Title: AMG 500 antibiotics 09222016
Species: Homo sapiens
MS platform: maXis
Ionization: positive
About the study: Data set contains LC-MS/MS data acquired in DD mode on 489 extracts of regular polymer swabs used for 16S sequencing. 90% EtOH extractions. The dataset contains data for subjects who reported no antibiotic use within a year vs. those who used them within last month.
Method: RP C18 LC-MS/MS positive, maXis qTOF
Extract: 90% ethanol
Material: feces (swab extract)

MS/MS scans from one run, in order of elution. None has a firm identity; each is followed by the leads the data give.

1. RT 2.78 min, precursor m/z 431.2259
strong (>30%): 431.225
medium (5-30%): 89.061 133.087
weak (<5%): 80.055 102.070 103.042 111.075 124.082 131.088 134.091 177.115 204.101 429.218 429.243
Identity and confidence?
Small ions: 133.087 C6H13O3+, 89.061 C4H9O2+. Commonly read as 133.087 (polyethylene glycol unit), 89.061 (polyethylene glycol unit), though other structures fit. Formula: undetermined. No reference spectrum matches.

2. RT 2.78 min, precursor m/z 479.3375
strong (>30%): 89.061 133.087 479.337 [precursor]
medium (5-30%): 80.056 87.045 [C4H7O2+] 95.086 [C7H11+] 102.069 124.083 146.096 155.102 177.112 285.189 303.197 [C19H27O3+] 477.322
Identity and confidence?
Ion formula probably C28H47O6+.

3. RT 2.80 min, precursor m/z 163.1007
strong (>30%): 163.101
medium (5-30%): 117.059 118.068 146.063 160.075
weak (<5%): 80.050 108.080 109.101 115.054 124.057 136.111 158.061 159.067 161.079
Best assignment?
Precursor loses C2H6O to 117.059. Formula: undetermined. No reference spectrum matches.

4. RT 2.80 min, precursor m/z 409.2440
strong (>30%): 215.129 [C11H19O4+]
medium (5-30%): 83.086 [C6H11+] 125.099 133.087 [C6H13O3+] 216.135 259.154 303.183 [C15H27O6+] 391.228
weak (<5%): 178.086 407.193
Best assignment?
C19H37O9+; most likely C19H36O9 as [M+H]+. No structure assigned. This scan alone may not settle the call.
Candidates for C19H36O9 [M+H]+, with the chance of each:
O=C(O)CCCCCCCC(=O)OCCOCCOCCOCCOCCO (in silico): 16%
something else: 84%

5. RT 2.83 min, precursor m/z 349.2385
strong (>30%): 295.206 [C21H27O+ (loss of 3 H2O)] 313.217 [C21H29O2+ (loss of 2 H2O)] 331.227
medium (5-30%): 85.066 [C5H9O+] 131.084 171.117 [C13H15+] 189.129 [C13H17O+] 199.135 [C11H19O3+] 239.145 250.158 [C15H22O3+•] 253.202 296.206 314.222 332.232
Annotation?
Composition C21H33O4+; not identified further. Class: Steroids and steroid derivatives.
Candidates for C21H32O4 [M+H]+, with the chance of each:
Alfadolone, CC12CC(=O)C3C(CCC4CC(O)CCC43C)C1CCC2C(=O)CO: 26%
CC(=O)C1(O)CCC2C3CCC4CC(O)CCC4(C)C3C(=O)CC21C: 17%
5beta-dihydrocorticosterone, CC12CC(O)C3C(CCC4CC(=O)CCC43C)C1CCC2C(=O)CO: 5%
something else: 52%

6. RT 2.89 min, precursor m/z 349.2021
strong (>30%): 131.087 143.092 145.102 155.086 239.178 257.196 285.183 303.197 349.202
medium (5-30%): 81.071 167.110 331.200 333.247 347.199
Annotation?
Precursor loses CH2O2 to 303.197. Small ions: 155.086 C12H11+, 145.102 C11H13+, 131.087 C10H11+. Formula: undetermined. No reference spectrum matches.

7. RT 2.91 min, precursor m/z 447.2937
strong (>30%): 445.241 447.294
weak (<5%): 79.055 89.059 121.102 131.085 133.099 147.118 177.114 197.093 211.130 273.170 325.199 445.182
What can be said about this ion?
Ion formula probably C21H44NaO8+. This ion alone may not settle the call.

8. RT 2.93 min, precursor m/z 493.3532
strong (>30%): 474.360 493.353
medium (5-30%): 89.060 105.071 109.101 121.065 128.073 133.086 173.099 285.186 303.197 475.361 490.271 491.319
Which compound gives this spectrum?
Ion formula probably C29H49O6+.

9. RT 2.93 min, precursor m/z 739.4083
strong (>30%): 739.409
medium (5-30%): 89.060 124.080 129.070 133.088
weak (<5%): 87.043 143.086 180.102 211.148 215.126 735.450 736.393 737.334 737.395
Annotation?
Small ions: 143.086 C11H11+, 89.060 C4H9O2+. Commonly read as 89.060 (polyethylene glycol unit), though other structures fit. Formula: undetermined. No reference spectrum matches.

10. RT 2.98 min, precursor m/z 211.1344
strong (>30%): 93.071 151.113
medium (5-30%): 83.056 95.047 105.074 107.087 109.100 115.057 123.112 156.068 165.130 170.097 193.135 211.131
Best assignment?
Composition C12H19O3+; not identified further. This scan alone may not settle the call.

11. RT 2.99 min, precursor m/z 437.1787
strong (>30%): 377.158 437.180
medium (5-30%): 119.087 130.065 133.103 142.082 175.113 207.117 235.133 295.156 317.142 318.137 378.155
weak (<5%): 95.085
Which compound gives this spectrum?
Composition C20H30NaO9+; not identified further. This scan alone may not settle the call.

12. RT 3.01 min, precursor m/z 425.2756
strong (>30%): 143.108 [C8H15O2+]
medium (5-30%): 87.045 [C4H7O2+] 89.061 [C4H9O2+] 144.113 367.173
weak (<5%): 81.070 [C6H9+] 133.101 176.076 199.134 [C11H19O3+] 425.274 [precursor]
What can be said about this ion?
Ion formula probably C20H41O9+.
Candidates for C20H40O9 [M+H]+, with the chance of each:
CCCCCC(=O)OCCOCCOCCOCCOCCOCCOCCO: 14%
CCOC(=O)CCCCCOCCOCCOCCOCCOCCOCCO: 4%
CCCCOCC1(OCCOCCO)COCCOCCOCCOCCOC1: 3%
something else: 79%

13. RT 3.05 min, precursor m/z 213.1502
strong (>30%): 95.087 [C7H11+] 97.065 [C6H9O+] 135.118 [C10H15+ (loss of C2H6O3)] 153.129 [C10H17O+ (loss of C2H4O2)]
medium (5-30%): 79.056 81.069 83.051 83.087 [C6H11+] 93.068 105.047 107.092 109.101 [C8H13+] 133.107 213.146
Identity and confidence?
Ion formula probably C12H21O3+. This scan alone may not settle the call.

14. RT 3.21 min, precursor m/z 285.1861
strong (>30%): 121.065 [C8H9O+]
medium (5-30%): 107.086 [C8H11+] 122.069 133.103 [C10H13+] 147.117 [C11H15+] 151.113 [C10H15O+] 267.175 [C19H23O+ (loss of H2O)] 285.186 [precursor]
weak (<5%): 135.080 [C9H11O+]
Annotation?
Likely Androsta-1,4-Dien-3,17-Dione, CC12C=CC(=O)C=C1CCC1C2CCC2(C)C(=O)CCC12 (C19H24O2, [M+H]+). Class: Steroids and steroid derivatives.
Candidates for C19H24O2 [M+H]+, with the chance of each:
Androsta-1,4-Dien-3,17-Dione, CC12C=CC(=O)C=C1CCC1C2CCC2(C)C(=O)CCC12: 75%
CC12CCC3C(CCC4=CC(=O)C=CC43C)C1CC(=O)C2: 10%
something else: 15%

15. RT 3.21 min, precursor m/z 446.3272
strong (>30%): 428.317 [C27H42NO3+ (loss of H2O)]
medium (5-30%): 128.072 [C6H10NO2+] 161.133 [C12H17+] 271.206 429.320 430.328 446.329 [precursor]
weak (<5%): 100.077
Best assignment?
Composition C27H44NO4+; not identified further. This scan alone may not settle the call.

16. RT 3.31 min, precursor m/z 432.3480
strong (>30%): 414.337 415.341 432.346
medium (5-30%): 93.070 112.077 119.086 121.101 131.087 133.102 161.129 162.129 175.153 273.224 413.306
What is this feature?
Small ions: 162.129 C11H16N+, 161.129 C7H17N2O2+, 133.102 C10H13+, 119.086 C9H11+, 112.077 C6H10NO+, 93.070 C7H9+. Formula: undetermined. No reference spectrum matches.

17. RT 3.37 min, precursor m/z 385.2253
strong (>30%): 105.071 [C8H9+] 119.086 [C9H11+] 147.118 [C11H15+] 187.150 [C14H19+]
medium (5-30%): 81.071 [C6H9+] 91.055 [C7H7+] 93.072 97.065 [C6H9O+] 121.066 [C8H9O+] 131.087 [C10H11+] 145.101 [C11H13+] 147.082 [C10H11O+] 173.095 205.160 [C14H21O+]
Annotation?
C20H33O7+; most likely C20H32O7 as [M+H]+. No structure assigned.

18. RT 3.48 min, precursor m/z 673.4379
strong (>30%): 171.139 [C10H19O2+]
medium (5-30%): 89.061 [C4H9O2+] 133.087 [C6H13O3+] 172.142 177.113 [C8H17O4+]
Identity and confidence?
Tentatively CCCCCCCC(=O)OCCOCCOCCOCCOCCOCCOCCOCCOCCOCCOCCOCCO (C32H64O14, [M+H]+). Class: Fatty Acyls.
Candidates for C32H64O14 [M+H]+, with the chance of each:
CCCCCCCC(=O)OCCOCCOCCOCCOCCOCCOCCOCCOCCOCCOCCOCCO: 69%
CCCCC(CC)C(=O)OCCOCCOCCOCCOCCOCCOCCOCCOCCOCCOCCOCCO: 8%
something else: 23%

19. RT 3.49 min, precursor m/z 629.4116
strong (>30%): 171.139 [C10H19O2+]
medium (5-30%): 89.061 [C4H9O2+] 133.086 [C6H13O3+] 172.143
weak (<5%): 177.113 [C8H17O4+]
Identity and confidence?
Tentatively CCCCCCCC(=O)OCCOCCOCCOCCOCCOCCOCCOCCOCCOCCOCCO (C30H60O13, [M+H]+). Class: Fatty Acyls.
Candidates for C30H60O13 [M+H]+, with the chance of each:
CCCCCCCC(=O)OCCOCCOCCOCCOCCOCCOCCOCCOCCOCCOCCO: 68%
CCCCC(CC)C(=O)OCCOCCOCCOCCOCCOCCOCCOCCOCCOCCOCCO: 7%
something else: 25%

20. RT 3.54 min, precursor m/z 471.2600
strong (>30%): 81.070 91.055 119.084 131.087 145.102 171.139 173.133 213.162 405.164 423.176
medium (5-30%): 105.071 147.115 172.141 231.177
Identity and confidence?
Ion formula probably C24H39O9+.

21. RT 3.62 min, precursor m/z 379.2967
strong (>30%): 361.288 [C22H37N2O2+ (loss of H2O)] 379.293
medium (5-30%): 81.071 [C6H9+] 107.051 [C7H7O+] 117.070 [C9H9+] 135.082 [C9H11O+] 147.081 [C10H11O+] 159.085 171.080 175.075 175.113 [C12H15O+] 245.196 344.257 362.288
Annotation?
Ion formula probably C22H39N2O3+.

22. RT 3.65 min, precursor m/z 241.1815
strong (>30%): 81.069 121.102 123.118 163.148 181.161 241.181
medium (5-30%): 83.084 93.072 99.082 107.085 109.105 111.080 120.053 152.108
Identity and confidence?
Composition C14H25O3+; not identified further. This scan alone may not settle the call.

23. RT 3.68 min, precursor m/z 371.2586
strong (>30%): 145.103 [C11H13+] 147.118 [C11H15+] 325.254 [C23H33O+ (loss of CH2O2)] 353.247 371.260 [precursor]
medium (5-30%): 119.087 199.151 211.147 213.167 229.159 243.137 265.199 307.240 326.256
What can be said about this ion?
C24H35O3+; most likely C24H36O4 as [M+H-H2O]+. No structure assigned. This scan alone may not settle the call.
Candidates, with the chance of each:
3,12-Diketocholanic acid, CC(CCC(=O)O)C1CCC2C3CCC4CC(=O)CCC4(C)C3CC(=O)C12C as [M+H-H2O]+: 32%
7,12-Dioxo-5beta-cholan-24-oic acid, CC(CCC(=O)O)C1CCC2C3C(=O)CC4CCCCC4(C)C3CC(=O)C12C as [M+H-H2O]+: 4%
3-alpha-7-beta-12-keto, CC(CCC(=O)O)C1CCC2C3C(O)CC4CC(O)CCC4(C)C3CC(=O)C12C as [M+H-2H2O]+: 3%
something else: 61%

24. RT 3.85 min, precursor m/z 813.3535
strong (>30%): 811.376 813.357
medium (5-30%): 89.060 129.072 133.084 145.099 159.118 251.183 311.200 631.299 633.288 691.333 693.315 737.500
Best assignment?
Small ions: 159.118 C12H15+, 145.099 C6H13N2O2+, 89.060 C4H9O2+. Commonly read as 89.060 (polyethylene glycol unit), though other structures fit. Formula: undetermined. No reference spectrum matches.

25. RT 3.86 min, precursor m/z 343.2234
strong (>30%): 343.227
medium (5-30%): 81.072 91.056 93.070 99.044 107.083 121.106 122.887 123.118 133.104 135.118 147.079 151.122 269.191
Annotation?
Small ions: 135.118 C10H15+, 123.118 C9H15+, 93.070 C7H9+. Ranked ion formulas (unconfirmed): C17H31N2O5+, score 0.32. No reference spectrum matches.

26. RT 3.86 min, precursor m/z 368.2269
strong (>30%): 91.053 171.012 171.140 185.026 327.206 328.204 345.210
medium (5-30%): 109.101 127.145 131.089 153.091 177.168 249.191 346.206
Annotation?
Small ions: 109.101 C8H13+. Formula: undetermined. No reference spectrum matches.

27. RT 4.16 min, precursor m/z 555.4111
strong (>30%): 89.061 [C4H9O2+] 133.087 [C6H13O3+] 177.113 [C8H17O4+]
medium (5-30%): 85.101 [C6H13+] 141.164 [C10H21+] 178.117 221.139 415.258 [C18H39O10+] 416.254 553.305
weak (<5%): 145.101 [C11H13+]
Which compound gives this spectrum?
C28H59O10+; most likely C28H58O10 as [M+H]+. No structure assigned. Class: Organooxygen compounds.
Candidates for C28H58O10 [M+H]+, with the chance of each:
CCCCCCCCCCOCCOCCOCCOCCOCCOCCOCCOCCOCCO: 21%
CC(C)CCCCCCCOCCOCCOCCOCCOCCOCCOCCOCCOCCO: 4%
CCCCCCCCC(C)OCCOCCOCCOCCOCCOCCOCCOCCOCCO (in silico): 3%
something else: 72%

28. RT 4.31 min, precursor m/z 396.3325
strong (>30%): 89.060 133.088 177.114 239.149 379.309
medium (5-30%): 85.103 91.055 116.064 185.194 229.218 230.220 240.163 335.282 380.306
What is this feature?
Ion formula probably C20H46NO6+. This scan alone may not settle the call.

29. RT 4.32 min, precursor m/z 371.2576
strong (>30%): 121.066 [C8H9O+]
medium (5-30%): 147.081 [C10H11O+] 161.099 173.096 195.142 201.169 249.186 [C16H25O2+] 335.232 353.247
What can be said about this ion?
Composition C24H35O3+; not identified further. This scan alone may not settle the call.
